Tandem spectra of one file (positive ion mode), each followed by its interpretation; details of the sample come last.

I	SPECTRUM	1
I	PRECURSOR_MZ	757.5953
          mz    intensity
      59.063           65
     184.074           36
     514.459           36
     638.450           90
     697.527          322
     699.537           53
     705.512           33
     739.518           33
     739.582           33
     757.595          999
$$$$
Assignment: Tentative formulas, best first: C42H81N2O9+ (51% of fragment height). RT = 5.0 min

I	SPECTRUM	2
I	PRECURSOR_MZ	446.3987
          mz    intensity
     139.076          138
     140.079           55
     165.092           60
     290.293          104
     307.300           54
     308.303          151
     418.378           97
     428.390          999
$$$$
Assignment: Mass differences fit H2O to 428.390. Tentative formulas, best first: C29H52NO2+ (53% of fragment height). The first would be C29H51NO2 as [M+H]+. Assuming C29H52NO2+: assigned ions: 428.390 C29H50NO+, 307.300 C21H39O+, 165.092 C10H13O2+, 139.076 C8H11O2+. RT = 5.0 min

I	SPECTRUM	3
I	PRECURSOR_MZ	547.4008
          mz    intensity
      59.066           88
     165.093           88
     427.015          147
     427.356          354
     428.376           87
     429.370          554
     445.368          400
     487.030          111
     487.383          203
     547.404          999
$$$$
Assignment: Mass differences fit C2H4O2 to 487.383. RT = 5.0 min

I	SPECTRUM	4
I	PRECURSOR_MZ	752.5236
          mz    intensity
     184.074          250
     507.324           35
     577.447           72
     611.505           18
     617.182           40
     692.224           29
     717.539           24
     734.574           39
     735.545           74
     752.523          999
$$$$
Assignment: Tentative composition C42H75NO8P+. Likely class: Glycerophospholipids. RT = 5.0 min.
Fragment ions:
752.523 C42H75NO8P+ precursor
611.505 C40H67O4+
507.324 C29H48O5P+
184.074 C5H15NO4P+

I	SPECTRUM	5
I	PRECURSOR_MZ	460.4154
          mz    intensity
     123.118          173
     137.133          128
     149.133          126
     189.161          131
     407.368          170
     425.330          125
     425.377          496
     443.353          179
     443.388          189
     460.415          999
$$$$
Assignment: Ion C30H54NO2+, likely [M+NH4]+ of C30H50O2; structure open. RT = 5.1 min.
Fragment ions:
460.415 C30H54NO2+ precursor
443.388 C30H51O2+ (loss of NH3)
425.377 C30H49O+ (loss of H2O + NH3)
407.368 C30H47+ (loss of 2 H2O + NH3)
149.133 C11H17+
137.133 C10H17+
123.118 C9H15+

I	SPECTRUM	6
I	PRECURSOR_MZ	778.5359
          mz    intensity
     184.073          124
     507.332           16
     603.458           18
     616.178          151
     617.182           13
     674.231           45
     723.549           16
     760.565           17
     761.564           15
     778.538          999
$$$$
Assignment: The ion is C44H77NO8P+. RT = 5.2 min

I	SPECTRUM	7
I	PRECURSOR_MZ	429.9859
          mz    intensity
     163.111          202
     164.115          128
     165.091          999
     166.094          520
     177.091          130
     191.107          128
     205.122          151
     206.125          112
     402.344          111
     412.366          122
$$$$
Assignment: Tentative formulas, best first: C13H18BrKN3O4S+ (81% of fragment height). RT = 5.4 min

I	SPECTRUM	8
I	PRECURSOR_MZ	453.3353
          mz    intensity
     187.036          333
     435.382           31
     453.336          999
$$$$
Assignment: Ion C28H46NaO3+, likely [M+Na]+ of C28H46O3; structure open. Another ion of the same compound would help confirm this. RT = 5.4 min.
Fragment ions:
453.336 C28H46NaO3+ precursor
187.036 C9H8NaO3+

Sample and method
Sample origin: Homo sapiens
Material: white subcutaneous adipose tissue
Method: QTOF positive mode
Project: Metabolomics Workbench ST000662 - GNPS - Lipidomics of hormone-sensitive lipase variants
